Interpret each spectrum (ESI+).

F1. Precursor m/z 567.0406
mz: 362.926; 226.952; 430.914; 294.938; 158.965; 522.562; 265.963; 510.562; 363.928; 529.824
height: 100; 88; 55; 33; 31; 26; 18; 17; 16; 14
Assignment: Likely inorganic or metal-containing ion. A better scan would help confirm this. Retention time: 11.8 min.

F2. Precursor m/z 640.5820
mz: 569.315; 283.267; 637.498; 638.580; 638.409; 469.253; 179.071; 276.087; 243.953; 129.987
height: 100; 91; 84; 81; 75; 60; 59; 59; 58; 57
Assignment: Ion formula probably C39H78NO5+. A better scan would help confirm this. Retention time: 12.3 min.

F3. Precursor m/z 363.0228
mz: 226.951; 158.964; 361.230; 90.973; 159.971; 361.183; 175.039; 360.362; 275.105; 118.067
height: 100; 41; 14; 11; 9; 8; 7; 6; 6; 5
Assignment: Likely inorganic or metal-containing ion. Retention time: 12.0 min.

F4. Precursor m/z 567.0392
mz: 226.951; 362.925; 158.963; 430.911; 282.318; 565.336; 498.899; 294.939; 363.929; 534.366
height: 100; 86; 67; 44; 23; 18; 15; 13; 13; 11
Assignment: Likely inorganic or metal-containing ion. A better scan would help confirm this. Retention time: 12.3 min.

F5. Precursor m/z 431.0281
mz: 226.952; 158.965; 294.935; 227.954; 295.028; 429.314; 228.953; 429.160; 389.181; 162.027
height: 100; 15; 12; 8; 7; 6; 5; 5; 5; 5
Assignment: Likely inorganic or metal-containing ion. Retention time: 12.0 min.

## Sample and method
Species: Cyanobacteria
Acquired on: maXis
Preparation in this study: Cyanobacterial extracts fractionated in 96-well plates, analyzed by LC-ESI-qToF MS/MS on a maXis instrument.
This injection: method: LC-ESI-qToF MS/MS, maXis
Title: Cyanobacteria
